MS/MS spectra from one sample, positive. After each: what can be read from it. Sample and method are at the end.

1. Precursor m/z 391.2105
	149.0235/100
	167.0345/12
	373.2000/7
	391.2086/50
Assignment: No confident formula. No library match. Retention 8.3 min.

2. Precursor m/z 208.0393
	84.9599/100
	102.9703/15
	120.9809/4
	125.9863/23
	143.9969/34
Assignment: Likely calcium adduct ion: CaC7H10N3O2+. Retention 9.0 min.

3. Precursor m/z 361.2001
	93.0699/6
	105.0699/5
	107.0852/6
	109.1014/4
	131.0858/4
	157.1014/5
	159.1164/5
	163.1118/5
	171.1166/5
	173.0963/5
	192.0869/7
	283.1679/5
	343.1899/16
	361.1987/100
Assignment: Fragments with one fitting formula: 171.1166 C13H15+, 163.1118 C11H15O+, 159.1164 C12H15+, 157.1014 C12H13+, 131.0858 C10H11+, 109.1014 C8H13+, 107.0852 C8H11+, 105.0699 C8H9+, 93.0699 C7H9+. No confident formula. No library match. Retention 8.4 min.

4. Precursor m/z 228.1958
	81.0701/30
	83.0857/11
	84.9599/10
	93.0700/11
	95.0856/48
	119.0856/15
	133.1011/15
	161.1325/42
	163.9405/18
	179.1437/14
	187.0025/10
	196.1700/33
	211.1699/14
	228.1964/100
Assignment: Fragments with one fitting formula: 95.0856 C7H11+, 83.0857 C6H11+, 81.0701 C6H9+. No confident formula. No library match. Retention 8.6 min.

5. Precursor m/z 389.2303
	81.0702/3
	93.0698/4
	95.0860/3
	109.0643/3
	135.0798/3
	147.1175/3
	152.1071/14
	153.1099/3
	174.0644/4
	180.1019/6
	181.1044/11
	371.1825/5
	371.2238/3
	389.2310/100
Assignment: Fragments with one fitting formula: 152.1071 C9H14NO+, 95.0860 C7H11+, 93.0698 C7H9+, 81.0702 C6H9+. No confident formula. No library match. Retention 9.0 min.

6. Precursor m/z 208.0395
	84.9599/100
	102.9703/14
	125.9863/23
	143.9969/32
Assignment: Likely calcium adduct ion: CaC7H10N3O2+. Retention 8.9 min.

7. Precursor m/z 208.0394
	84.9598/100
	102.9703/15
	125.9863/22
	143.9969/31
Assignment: Likely calcium adduct ion: CaC7H10N3O2+. Retention 8.5 min.

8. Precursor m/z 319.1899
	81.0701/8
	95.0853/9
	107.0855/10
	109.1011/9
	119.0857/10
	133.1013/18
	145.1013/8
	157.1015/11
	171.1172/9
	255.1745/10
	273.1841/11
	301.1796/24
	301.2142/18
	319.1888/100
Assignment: Fragments with one fitting formula: 171.1172 C13H15+, 157.1015 C12H13+, 145.1013 C11H13+, 133.1013 C10H13+, 119.0857 C9H11+, 109.1011 C8H13+, 107.0855 C8H11+, 95.0853 C7H11+, 81.0701 C6H9+. No confident formula. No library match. Retention 8.8 min.

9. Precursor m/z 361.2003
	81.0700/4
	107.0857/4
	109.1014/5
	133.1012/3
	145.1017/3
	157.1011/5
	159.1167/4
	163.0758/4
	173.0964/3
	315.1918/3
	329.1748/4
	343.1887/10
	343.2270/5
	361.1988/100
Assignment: Fragments with one fitting formula: 159.1167 C12H15+, 157.1011 C12H13+, 145.1017 C11H13+, 133.1012 C10H13+, 109.1014 C8H13+, 107.0857 C8H11+, 81.0700 C6H9+. No confident formula. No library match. Retention 8.7 min.

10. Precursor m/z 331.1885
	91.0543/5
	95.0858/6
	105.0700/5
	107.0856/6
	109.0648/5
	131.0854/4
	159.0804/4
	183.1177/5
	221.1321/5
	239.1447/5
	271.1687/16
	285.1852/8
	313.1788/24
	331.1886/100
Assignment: Fragments with one fitting formula: 131.0854 C10H11+, 109.0648 C7H9O+, 107.0856 C8H11+, 105.0700 C8H9+, 95.0858 C7H11+, 91.0543 C7H7+. No confident formula. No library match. Retention 8.9 min.

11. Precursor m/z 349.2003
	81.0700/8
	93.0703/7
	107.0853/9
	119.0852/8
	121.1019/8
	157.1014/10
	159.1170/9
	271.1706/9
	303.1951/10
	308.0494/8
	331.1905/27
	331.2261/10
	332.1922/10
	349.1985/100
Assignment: Fragments with one fitting formula: 159.1170 C12H15+, 157.1014 C12H13+, 119.0852 C9H11+, 107.0853 C8H11+, 93.0703 C7H9+, 81.0700 C6H9+. No confident formula. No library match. Retention 9.0 min.

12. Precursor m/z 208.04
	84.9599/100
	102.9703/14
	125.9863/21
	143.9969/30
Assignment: Likely calcium adduct ion: CaC7H10N3O2+. Retention 8.3 min.

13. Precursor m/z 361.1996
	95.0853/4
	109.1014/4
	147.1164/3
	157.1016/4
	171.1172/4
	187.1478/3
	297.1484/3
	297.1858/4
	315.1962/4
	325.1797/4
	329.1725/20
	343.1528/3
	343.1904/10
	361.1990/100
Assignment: Fragments with one fitting formula: 171.1172 C13H15+, 157.1016 C12H13+, 147.1164 C11H15+, 109.1014 C8H13+, 95.0853 C7H11+. No confident formula. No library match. Retention 8.3 min.

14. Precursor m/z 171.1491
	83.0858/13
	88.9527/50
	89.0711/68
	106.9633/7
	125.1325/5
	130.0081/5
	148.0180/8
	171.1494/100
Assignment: Fragments with one fitting formula: 125.1325 C9H17+, 89.0711 C3H9N2O+, 83.0858 C6H11+. No confident formula. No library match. Retention 9.0 min.

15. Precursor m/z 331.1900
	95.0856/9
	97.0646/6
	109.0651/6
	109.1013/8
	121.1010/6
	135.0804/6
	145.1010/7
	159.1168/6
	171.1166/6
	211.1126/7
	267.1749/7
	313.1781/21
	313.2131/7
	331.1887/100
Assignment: Fragments with one fitting formula: 171.1166 C13H15+, 159.1168 C12H15+, 145.1010 C11H13+, 135.0804 C9H11O+, 121.1010 C9H13+, 109.1013 C8H13+, 109.0651 C7H9O+, 97.0646 C6H9O+, 95.0856 C7H11+. No confident formula. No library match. Retention 8.8 min.

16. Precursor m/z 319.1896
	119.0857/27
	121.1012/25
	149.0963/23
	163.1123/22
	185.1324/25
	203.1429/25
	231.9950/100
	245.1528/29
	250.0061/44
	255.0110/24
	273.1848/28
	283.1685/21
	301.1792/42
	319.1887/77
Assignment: Fragments with one fitting formula: 163.1123 C11H15O+, 149.0963 C10H13O+, 121.1012 C9H13+, 119.0857 C9H11+. No confident formula. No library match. Retention 8.5 min.

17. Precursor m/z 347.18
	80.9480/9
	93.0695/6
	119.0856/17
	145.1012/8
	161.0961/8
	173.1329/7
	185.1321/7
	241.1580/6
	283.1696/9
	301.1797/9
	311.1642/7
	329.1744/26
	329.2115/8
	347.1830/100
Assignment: Fragments with one fitting formula: 173.1329 C13H17+, 145.1012 C11H13+, 119.0856 C9H11+, 93.0695 C7H9+. No confident formula. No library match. Retention 8.6 min.

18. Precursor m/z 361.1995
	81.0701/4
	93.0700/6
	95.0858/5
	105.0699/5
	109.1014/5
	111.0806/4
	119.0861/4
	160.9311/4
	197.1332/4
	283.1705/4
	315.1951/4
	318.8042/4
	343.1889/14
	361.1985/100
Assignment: Fragments with one fitting formula: 119.0861 C9H11+, 111.0806 C7H11O+, 109.1014 C8H13+, 105.0699 C8H9+, 95.0858 C7H11+, 93.0700 C7H9+, 81.0701 C6H9+. No confident formula. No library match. Retention 8.9 min.

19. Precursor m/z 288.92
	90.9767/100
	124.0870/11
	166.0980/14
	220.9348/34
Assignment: Likely inorganic or metal-containing ion. Retention 9.0 min.

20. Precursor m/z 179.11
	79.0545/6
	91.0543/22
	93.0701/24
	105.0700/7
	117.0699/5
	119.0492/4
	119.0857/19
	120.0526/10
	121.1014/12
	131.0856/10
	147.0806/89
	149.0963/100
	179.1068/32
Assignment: No confident formula. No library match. Retention 8.8 min.

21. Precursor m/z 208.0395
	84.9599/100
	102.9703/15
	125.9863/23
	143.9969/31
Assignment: Likely calcium adduct ion: CaC7H10N3O2+. Retention 8.7 min.

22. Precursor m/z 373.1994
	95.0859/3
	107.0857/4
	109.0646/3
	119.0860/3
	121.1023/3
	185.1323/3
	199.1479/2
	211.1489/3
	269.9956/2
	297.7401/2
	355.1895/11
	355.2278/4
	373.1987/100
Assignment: Fragments with one fitting formula: 119.0860 C9H11+, 109.0646 C7H9O+, 107.0857 C8H11+, 95.0859 C7H11+. No confident formula. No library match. Retention 8.4 min.

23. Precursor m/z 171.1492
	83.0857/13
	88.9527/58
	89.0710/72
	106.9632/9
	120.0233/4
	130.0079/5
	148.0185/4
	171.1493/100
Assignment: Fragments with one fitting formula: 89.0710 C3H9N2O+, 83.0857 C6H11+. No confident formula. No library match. Retention 8.9 min.

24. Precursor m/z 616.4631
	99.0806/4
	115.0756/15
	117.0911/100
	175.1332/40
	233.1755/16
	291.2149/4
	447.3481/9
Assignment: Fragments with one fitting formula: 117.0911 C6H13O2+, 115.0756 C6H11O2+. No confident formula. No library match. Retention 9.1 min.

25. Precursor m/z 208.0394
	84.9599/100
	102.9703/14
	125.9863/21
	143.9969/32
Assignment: Likely calcium adduct ion: CaC7H10N3O2+. Retention 8.8 min.

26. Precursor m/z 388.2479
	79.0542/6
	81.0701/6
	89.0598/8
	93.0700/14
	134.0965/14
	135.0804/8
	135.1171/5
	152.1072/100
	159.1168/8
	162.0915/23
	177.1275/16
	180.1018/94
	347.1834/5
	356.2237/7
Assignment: Fragments with one fitting formula: 159.1168 C12H15+, 152.1072 C9H14NO+, 135.1171 C10H15+, 135.0804 C9H11O+, 134.0965 C9H12N+, 93.0700 C7H9+, 89.0598 C4H9O2+, 81.0701 C6H9+, 79.0542 C6H7+. No confident formula. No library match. Retention 9.0 min.

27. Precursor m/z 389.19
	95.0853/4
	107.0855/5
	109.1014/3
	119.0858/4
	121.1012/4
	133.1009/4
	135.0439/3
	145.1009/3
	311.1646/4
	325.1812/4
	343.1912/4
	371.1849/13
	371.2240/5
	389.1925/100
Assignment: Fragments with one fitting formula: 145.1009 C11H13+, 133.1009 C10H13+, 121.1012 C9H13+, 119.0858 C9H11+, 109.1014 C8H13+, 107.0855 C8H11+, 95.0853 C7H11+. No confident formula. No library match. Retention 8.3 min.

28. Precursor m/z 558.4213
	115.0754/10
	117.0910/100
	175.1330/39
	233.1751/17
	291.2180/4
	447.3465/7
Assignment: Fragments with one fitting formula: 117.0910 C6H13O2+, 115.0754 C6H11O2+. No confident formula. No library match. Retention 8.5 min.

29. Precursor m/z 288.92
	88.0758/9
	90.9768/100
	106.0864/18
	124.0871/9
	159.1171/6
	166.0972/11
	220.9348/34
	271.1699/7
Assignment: Likely inorganic or metal-containing ion. Retention 8.9 min.

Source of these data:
Source given for the study: environmental samples
Mass spectrometer: Q Exactive
Preparation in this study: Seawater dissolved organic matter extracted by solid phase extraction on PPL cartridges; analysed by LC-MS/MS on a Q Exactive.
Sample metadata: extract: PPL solid phase extraction; material: coral reef seawater dissolved organic matter; setting: coral reef
Title: Coral Reef DOM - HRAMP
Keywords: Coral reef, DOM, Dissolved Organic Matter, Environmental Metabolomics
